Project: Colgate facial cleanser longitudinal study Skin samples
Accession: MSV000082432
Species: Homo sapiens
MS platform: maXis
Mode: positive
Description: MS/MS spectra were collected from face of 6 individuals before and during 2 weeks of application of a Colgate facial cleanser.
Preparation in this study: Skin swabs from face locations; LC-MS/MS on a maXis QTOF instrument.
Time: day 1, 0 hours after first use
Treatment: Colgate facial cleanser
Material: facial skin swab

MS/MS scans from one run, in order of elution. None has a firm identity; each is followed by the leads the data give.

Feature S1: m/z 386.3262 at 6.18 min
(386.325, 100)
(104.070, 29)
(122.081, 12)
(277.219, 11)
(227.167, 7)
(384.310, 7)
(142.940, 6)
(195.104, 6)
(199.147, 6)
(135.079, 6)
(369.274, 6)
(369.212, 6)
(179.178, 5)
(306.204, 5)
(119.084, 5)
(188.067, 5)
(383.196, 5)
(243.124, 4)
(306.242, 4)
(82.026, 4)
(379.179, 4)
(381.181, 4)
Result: Ion formula probably C22H44NO4+.

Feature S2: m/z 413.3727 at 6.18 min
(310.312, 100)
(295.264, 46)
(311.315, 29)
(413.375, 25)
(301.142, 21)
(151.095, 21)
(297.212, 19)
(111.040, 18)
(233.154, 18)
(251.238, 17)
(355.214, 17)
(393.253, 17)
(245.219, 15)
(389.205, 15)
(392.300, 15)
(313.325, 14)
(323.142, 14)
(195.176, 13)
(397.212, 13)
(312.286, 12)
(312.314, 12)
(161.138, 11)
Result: Ion formula probably C24H49N2O3+.

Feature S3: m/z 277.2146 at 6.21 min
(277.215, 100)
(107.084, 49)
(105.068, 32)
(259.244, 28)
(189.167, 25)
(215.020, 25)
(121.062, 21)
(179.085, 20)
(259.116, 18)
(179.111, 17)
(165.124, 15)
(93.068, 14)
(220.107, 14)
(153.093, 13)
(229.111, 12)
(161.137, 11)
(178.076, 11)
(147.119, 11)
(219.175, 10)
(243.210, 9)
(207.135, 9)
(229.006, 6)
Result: Ion formula C18H29O2+; adduct and structure open. A better scan would help confirm this. Much of the strong signal is not assigned to this ion.
